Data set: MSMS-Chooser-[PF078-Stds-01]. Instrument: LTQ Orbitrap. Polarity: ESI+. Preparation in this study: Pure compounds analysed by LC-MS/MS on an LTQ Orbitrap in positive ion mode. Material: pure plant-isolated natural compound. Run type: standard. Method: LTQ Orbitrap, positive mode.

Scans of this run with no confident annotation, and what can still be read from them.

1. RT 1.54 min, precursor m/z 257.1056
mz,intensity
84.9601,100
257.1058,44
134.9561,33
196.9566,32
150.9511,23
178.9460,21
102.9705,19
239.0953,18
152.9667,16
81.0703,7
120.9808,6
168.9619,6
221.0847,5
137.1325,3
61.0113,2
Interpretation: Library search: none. No confident formula. Mass differences fit H2O to 239.0953. Fragments with one fitting formula: 81.0703 C6H9+.

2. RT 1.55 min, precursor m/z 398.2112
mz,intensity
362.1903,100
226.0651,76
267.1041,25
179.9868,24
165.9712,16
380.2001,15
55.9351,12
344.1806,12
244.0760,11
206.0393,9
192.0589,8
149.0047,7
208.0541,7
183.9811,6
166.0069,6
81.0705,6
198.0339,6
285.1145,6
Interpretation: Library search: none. Formula candidates: C19H32N3O4S+ 0.40. Mass differences fit H2O to 380.2001, 2 H2O to 362.1903, 3 H2O to 344.1806. Fragments with one fitting formula: 81.0705 C6H9+.

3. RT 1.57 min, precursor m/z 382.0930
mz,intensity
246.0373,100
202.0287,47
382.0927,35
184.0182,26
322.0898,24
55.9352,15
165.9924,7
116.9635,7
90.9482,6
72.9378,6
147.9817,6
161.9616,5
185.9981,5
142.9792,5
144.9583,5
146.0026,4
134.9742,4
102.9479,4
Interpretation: Likely iron adduct ion: FeC14H25NO6Na+. (p = 0.52)

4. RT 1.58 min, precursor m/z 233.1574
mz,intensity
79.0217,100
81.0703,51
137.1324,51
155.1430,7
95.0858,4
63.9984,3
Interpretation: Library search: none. Formula candidates: C12H25O2S+ 0.85. Top candidate: [M+H]+ of C12H24O2S. If C12H25O2S+: peaks explained: 155.1430 C10H19O+, 137.1324 C10H17+, 95.0858 C7H11+, 81.0703 C6H9+, 79.0217 C2H7OS+.

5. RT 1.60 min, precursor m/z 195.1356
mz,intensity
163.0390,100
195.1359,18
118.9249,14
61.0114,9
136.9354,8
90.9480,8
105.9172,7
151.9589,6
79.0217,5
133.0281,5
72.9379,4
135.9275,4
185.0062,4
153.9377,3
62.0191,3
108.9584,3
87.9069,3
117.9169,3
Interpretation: Ion formula C10H20NaO2+; adduct and structure open. Another ion of the same compound would help confirm this. Much of the strong signal is not assigned to this ion.

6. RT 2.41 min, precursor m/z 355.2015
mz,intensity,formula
355.2017,100,C21H27N2O3+ precursor
158.0962,20,C11H12N+
157.0882,20,C11H11N+•
194.1173,14,C11H16NO2+
265.1712,12,C18H21N2+ (loss of C3H6O3)
121.0887,12,C8H11N+•
139.0752,8,C8H11O2+
234.9620,6,
338.1967,5,C21H26N2O2+•
353.4182,5,
122.0962,5,C8H12N+
81.9795,5,
107.0493,4,C7H7O+
114.9908,4,
Interpretation: Ion formula probably C21H27N2O3+. (p = 0.54)

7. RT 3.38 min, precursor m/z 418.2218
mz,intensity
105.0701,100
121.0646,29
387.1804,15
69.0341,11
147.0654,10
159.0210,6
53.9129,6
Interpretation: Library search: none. Formula candidates: C23H32NO6+ 0.58. If C23H32NO6+: assigned ions: 387.1804 C22H27O6+, 147.0654 C6H11O4+, 121.0646 C8H9O+, 105.0701 C8H9+, 69.0341 C4H5O+. Mass differences fit CH5N to 387.1804.

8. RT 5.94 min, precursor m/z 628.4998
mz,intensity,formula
89.0600,100,C4H9O2+
415.2533,48,C18H39O10+
133.0858,44,C6H13O3+
628.4977,29,C32H70NO10+ precursor
177.1122,14,C8H17O4+
257.0697,8,
334.2106,8,
72.1035,6,
64.9137,5,
Interpretation: Tentatively CCCCCCCCCCCCCCOCCOCCOCCOCCOCCOCCOCCOCCOCCO or a related isomer (C32H66O10, [M+NH4]+). Class: Organooxygen compounds. (p = 0.64).
Candidates for C32H66O10 [M+NH4]+, with the chance of each: CCCCCCCCCCCCCCOCCOCCOCCOCCOCCOCCOCCOCCOCCO 0.64; not listed 0.36

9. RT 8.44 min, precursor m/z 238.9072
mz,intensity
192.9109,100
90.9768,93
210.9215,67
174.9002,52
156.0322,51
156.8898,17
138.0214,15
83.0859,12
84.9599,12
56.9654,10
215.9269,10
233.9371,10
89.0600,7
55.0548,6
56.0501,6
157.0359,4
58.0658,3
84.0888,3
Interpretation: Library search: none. No confident formula.
